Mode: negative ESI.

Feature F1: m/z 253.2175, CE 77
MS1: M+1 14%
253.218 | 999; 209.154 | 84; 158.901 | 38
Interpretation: The ion is C16H29O2-. A better scan would help confirm this. Confidence 0.98. Retention 201 s.
Peak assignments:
253.218 = C16H29O2- (precursor)
209.154 = C13H21O2- loss of C3H8

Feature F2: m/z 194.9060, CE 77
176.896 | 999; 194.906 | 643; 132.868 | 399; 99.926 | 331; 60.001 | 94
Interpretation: Reads as inorganic or metal-containing ion. A better scan would help confirm this. Confidence 0.78. Retention 201 s.

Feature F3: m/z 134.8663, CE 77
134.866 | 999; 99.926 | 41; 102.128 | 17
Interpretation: Reads as inorganic or metal-containing ion. A better scan would help confirm this. Confidence 0.78. The spectrum may be mixed. Retention 201 s.

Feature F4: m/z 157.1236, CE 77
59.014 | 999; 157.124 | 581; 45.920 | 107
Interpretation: C9H17O2-; most likely C9H18O2 as [M-H]-. No structure assigned. A better scan would help confirm this. Confidence 0.79. The spectrum may be mixed. Retention 202 s.
Candidates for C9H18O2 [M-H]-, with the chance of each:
Heptyl acetate, CCCCCCCOC(C)=O (0.26)
other (0.74)
Peak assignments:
157.124 = C9H17O2- (precursor)
59.014 = C2H3O2- loss of C7H14

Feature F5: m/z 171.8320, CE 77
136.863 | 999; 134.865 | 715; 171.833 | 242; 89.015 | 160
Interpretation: Reads as inorganic or metal-containing ion. A better scan would help confirm this. Confidence 0.78. Retention 202 s.

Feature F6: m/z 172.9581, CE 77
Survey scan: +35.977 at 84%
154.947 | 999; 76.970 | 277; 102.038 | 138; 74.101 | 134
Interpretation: Reads as inorganic or metal-containing ion. Confidence 0.65. Retention 202 s.

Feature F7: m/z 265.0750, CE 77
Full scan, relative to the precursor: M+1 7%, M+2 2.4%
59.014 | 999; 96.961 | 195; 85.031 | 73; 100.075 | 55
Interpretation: C10H17O6S-; most likely C10H18O6S as [M-H]-. No structure assigned. A better scan would help confirm this. Confidence 0.73. Retention 203 s.
Peak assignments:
96.961 = HO4S- loss of C10H16O2
85.031 = C4H5O2- loss of C6H12O4S
59.014 = C2H3O2-

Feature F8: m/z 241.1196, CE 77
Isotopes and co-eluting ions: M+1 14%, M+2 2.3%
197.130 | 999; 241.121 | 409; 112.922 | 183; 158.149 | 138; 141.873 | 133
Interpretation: C11H17N2O4-; most likely C11H18N2O4 as [M-H]-. No structure assigned. Likely class: Carboxylic acids and derivatives. Confidence 0.81. Retention 203 s.
Candidates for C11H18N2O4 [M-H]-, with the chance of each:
Pyroglutamylleucine, CC(C)CC(NC(=O)C1CCC(=O)N1)C(=O)O (0.15)
PyroglutamylIsoleucine, CCC(C)C(NC(=O)C1CCC(=O)N1)C(=O)O (0.04)
CC(C)CC1NC(=O)C(CCC(=O)O)NC1=O (0.04)
other (0.77)
Peak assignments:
241.121 = C11H17N2O4- (precursor)
197.130 = C10H17N2O2- loss of CO2

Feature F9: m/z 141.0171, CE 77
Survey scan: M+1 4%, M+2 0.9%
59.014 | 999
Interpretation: Ion formula probably C4H6NaO4-. This ion alone may not settle the call. Confidence 0.83. Retention 204 s.
Peak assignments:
59.014 = C2H3O2- loss of C2H3NaO2

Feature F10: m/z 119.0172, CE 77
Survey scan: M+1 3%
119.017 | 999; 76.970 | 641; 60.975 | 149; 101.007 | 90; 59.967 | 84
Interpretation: Ion formula probably C4H7O2S-. Likely class: Sulfonyls. Confidence 0.51. Retention 204 s.
Peak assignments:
119.017 = C4H7O2S- (precursor)
101.007 = C4H5OS- loss of H2O
76.970 = CHO2S- loss of C3H6
60.975 = CHOS- loss of C3H6O

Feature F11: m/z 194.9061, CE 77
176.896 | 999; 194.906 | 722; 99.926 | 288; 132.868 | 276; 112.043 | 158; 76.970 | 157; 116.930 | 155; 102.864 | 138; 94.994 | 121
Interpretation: Reads as inorganic or metal-containing ion. Confidence 0.80. Retention 205 s.

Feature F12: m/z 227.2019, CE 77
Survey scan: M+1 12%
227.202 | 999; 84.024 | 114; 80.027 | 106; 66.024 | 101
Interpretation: Ion formula probably C14H27O2-. Retention 205 s.

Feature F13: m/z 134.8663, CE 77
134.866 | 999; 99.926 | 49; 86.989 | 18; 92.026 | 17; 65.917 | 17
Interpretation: Reads as inorganic or metal-containing ion. A better scan would help confirm this. Confidence 0.78. The spectrum may be mixed. Retention 205 s.

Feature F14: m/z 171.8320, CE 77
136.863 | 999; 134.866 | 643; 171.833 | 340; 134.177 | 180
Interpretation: Reads as inorganic or metal-containing ion. A better scan would help confirm this. Confidence 0.78. Retention 205 s.

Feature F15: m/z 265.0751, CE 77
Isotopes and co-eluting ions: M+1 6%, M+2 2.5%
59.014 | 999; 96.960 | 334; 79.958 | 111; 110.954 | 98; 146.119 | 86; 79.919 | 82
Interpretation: C10H17O6S-; most likely C10H18O6S as [M-H]-. No structure assigned. A better scan would help confirm this. Confidence 0.73. Retention 206 s.
Peak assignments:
96.960 = HO4S- loss of C10H16O2
59.014 = C2H3O2-

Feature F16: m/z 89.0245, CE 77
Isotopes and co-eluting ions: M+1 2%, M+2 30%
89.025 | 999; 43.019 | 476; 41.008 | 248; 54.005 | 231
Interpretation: The ion is C3H5O3-. Retention 207 s.

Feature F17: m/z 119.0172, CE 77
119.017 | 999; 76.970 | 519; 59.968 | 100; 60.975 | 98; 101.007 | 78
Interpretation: Ion formula probably C4H7O2S-. Likely class: Sulfonyls. Confidence 0.51. Retention 208 s.
Peak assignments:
119.017 = C4H7O2S- (precursor)
101.007 = C4H5OS- loss of H2O
76.970 = CHO2S- loss of C3H6
60.975 = CHOS- loss of C3H6O

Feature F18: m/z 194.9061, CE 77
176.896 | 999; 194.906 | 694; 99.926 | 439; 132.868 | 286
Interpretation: Reads as inorganic or metal-containing ion. A better scan would help confirm this. Confidence 0.78. Retention 209 s.

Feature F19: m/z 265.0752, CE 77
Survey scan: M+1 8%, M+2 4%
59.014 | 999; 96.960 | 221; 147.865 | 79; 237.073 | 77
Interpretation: C10H17O6S-; most likely C10H18O6S as [M-H]-. No structure assigned. Confidence 0.74. Retention 210 s.
Peak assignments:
96.960 = HO4S- loss of C10H16O2
59.014 = C2H3O2-

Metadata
Organism: Escherichia coli
Acquired on: Thermo Orbitrap Exploris 240
Sample metadata: dose: 4x MIC; time: 2 h; strain: clinical isolate; material: bacterial cell pellet
Project: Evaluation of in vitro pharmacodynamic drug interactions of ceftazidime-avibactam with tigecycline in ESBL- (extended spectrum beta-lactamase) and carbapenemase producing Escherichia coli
